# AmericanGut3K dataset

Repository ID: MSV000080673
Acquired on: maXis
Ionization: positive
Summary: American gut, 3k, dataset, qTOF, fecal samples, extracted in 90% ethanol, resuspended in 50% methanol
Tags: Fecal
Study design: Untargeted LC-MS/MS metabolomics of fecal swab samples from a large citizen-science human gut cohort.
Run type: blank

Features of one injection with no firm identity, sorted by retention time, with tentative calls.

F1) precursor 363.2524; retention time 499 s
149.0231; 100 (C8H5O3+)
99.1172; 22 (C7H15+)
151.0961; 9 (C6H15O4+)
199.1778; 8
360.7728; 7
81.0713; 7
167.0407; 7
194.1192; 7
361.2671; 7
242.2120; 6
361.1417; 6
85.0298; 6
302.1744; 6
336.8941; 6
347.3205; 6
100.1192; 5
256.9739; 5
198.0849; 5
What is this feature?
C22H35O4+; most likely C22H34O4 as [M+H]+. No structure assigned.

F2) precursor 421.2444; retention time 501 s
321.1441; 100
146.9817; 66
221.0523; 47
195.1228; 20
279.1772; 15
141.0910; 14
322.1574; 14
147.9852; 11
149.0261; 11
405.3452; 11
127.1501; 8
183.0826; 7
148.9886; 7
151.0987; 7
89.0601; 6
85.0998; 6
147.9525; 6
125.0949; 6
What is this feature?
By mass alone: 141.0910 C8H13O2+, 89.0601 C4H9O2+.

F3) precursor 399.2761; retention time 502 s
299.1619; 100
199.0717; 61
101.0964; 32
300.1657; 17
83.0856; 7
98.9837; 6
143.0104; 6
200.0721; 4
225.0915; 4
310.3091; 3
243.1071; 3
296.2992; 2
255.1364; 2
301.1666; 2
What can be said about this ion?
By mass alone: 101.0964 C6H13O+, 83.0856 C6H11+.

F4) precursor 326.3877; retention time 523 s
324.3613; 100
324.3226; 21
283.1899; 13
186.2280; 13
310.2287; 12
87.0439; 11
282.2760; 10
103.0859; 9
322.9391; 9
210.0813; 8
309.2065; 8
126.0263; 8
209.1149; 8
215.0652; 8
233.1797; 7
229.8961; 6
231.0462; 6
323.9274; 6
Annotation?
By mass alone: 103.0859 C4H11N2O+, 87.0439 C4H7O2+.

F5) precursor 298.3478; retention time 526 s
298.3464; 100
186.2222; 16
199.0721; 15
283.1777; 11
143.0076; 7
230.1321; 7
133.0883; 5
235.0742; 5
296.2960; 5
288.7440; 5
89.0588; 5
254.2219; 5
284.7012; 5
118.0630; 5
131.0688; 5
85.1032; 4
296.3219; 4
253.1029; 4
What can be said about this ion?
Best ion formula, uncertain: C20H44N+.

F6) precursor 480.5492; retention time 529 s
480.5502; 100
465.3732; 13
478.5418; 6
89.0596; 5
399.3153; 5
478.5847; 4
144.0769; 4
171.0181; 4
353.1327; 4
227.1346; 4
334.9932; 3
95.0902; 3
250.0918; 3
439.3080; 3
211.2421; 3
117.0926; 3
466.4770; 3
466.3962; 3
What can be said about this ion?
Best ion formula, uncertain: C33H70N+.

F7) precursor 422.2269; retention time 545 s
321.1431; 100 (C12H27NaO6P+)
146.9814; 63 (C2H5NaO4P+)
221.0548; 54 (C6H15NaO5P+)
420.2871; 15
407.3394; 13
89.0591; 11 (C4H9O2+)
195.1273; 10
322.1516; 9
141.0874; 7 (C6H14NaO2+)
406.3588; 7
203.0421; 6
239.1461; 5
223.1207; 5
166.9974; 4
177.1095; 4
222.0508; 4
420.2296; 4
84.9874; 4
What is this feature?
Best ion formula, uncertain: C17H38NNaO7P+.

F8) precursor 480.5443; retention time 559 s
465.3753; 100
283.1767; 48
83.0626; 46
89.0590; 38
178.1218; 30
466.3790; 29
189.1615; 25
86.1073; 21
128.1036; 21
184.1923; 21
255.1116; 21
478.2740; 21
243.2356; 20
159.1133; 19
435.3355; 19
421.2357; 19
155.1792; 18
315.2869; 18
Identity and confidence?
By mass alone: 155.1792 C11H23+, 89.0590 C4H9O2+.

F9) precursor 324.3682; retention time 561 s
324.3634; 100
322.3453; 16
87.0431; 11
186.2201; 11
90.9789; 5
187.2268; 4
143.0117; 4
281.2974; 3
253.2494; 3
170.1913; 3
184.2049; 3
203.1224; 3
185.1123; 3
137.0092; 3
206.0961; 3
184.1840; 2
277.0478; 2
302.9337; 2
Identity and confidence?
By mass alone: 87.0431 C4H7O2+.

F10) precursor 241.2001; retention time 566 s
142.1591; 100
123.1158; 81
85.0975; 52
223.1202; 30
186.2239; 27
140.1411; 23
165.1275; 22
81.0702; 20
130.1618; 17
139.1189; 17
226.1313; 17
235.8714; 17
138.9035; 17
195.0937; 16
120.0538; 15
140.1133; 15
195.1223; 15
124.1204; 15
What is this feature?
By mass alone: 142.1591 C9H20N+, 81.0702 C6H9+.

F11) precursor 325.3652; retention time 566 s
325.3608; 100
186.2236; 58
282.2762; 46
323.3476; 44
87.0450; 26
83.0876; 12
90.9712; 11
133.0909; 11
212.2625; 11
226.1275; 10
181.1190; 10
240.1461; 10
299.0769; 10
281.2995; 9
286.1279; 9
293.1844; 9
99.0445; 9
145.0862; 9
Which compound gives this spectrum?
By mass alone: 99.0445 C5H7O2+.

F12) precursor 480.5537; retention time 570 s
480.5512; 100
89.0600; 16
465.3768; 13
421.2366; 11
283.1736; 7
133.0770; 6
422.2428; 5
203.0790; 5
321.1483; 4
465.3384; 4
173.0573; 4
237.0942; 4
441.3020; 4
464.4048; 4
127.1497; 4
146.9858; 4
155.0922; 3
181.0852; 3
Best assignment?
By mass alone: 155.0922 C6H11N4O+, 89.0600 C4H9O2+.

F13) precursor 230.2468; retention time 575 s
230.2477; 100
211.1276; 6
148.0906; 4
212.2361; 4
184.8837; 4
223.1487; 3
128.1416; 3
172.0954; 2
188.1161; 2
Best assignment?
Best ion formula, uncertain: C14H32NO+. A better scan would help confirm this.

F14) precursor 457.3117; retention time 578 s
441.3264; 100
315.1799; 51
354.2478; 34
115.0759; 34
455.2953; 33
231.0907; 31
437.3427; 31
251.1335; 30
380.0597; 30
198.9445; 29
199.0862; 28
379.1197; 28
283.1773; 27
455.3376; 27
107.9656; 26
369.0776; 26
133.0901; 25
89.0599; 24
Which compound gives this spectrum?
By mass alone: 115.0759 C6H11O2+, 89.0599 C4H9O2+.

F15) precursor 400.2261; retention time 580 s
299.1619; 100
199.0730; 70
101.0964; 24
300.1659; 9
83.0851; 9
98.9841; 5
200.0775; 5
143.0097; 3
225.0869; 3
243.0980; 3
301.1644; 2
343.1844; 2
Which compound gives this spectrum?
By mass alone: 101.0964 C6H13O+, 83.0851 C6H11+.

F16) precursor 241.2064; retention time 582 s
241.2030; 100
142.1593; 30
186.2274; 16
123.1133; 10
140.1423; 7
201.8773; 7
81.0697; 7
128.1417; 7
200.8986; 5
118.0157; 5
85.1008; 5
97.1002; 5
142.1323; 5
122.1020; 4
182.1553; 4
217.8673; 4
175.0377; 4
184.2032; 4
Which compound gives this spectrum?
No confident match or formula.

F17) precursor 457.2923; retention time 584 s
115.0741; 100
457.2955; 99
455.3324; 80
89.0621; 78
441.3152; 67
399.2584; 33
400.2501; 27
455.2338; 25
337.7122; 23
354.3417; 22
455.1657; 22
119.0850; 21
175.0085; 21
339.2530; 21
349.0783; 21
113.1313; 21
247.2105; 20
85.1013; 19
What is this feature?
By mass alone: 119.0850 C9H11+, 113.1313 C8H17+, 85.1013 C6H13+.

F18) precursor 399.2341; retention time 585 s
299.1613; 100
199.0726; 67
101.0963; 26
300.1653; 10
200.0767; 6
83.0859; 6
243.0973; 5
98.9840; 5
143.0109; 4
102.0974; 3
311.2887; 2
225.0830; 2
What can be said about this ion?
By mass alone: 101.0963 C6H13O+, 83.0859 C6H11+.

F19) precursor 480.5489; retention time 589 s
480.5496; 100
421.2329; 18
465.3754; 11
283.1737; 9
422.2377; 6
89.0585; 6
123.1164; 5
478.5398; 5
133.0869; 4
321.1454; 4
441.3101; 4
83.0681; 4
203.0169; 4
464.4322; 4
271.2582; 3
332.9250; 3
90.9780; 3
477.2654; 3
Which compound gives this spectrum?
By mass alone: 123.1164 C9H15+.

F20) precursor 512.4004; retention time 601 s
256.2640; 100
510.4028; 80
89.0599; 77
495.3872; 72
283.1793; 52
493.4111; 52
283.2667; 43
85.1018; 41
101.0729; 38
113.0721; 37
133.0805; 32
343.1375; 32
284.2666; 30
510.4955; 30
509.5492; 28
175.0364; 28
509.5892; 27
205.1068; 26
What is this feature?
By mass alone: 89.0599 C4H9O2+, 85.1018 C6H13+.

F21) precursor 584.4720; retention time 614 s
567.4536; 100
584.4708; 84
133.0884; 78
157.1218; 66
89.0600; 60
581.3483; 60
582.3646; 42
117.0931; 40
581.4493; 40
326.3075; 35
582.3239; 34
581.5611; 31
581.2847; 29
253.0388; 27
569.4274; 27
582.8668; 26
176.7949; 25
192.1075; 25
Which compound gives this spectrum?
Best ion formula, uncertain: C30H66NO9+. The call may need more than this one scan.

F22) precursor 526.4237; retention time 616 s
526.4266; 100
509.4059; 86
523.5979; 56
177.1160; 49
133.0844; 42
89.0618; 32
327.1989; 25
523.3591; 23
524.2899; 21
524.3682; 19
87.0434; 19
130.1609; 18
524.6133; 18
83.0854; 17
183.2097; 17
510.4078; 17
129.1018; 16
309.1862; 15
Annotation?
By mass alone: 87.0434 C4H7O2+, 83.0854 C6H11+.

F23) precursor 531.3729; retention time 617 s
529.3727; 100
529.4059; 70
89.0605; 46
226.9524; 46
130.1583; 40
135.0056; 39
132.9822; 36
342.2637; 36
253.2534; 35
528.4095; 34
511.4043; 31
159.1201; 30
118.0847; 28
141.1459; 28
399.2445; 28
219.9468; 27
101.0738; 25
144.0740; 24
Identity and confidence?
By mass alone: 130.1583 C8H20N+, 89.0605 C4H9O2+.

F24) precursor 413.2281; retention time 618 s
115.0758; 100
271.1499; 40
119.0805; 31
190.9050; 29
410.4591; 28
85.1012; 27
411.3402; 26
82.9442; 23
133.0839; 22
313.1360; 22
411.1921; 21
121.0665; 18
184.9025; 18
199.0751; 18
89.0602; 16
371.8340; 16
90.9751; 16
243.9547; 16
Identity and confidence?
By mass alone: 119.0805 C4H11N2O2+, 115.0758 C6H11O2+, 89.0602 C4H9O2+, 85.1012 C6H13+.

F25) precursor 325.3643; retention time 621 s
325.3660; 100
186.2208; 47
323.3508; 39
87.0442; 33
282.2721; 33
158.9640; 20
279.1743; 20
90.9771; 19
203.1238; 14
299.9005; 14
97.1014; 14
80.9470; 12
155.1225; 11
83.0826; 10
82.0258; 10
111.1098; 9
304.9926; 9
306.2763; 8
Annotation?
Best ion formula, uncertain: C22H46N+. The selected precursor is its M+1 isotope peak.

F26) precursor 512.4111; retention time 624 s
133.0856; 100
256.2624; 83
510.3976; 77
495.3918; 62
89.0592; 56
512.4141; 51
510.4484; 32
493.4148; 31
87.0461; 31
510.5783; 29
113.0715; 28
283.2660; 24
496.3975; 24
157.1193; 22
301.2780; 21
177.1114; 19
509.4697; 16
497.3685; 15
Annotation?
By mass alone: 113.0715 C5H9N2O+, 89.0592 C4H9O2+.

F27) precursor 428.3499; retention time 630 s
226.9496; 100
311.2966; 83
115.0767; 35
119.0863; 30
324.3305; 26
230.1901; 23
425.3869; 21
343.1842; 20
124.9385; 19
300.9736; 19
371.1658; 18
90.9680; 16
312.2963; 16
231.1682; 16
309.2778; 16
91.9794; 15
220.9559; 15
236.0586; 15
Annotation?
By mass alone: 119.0863 C9H11+.
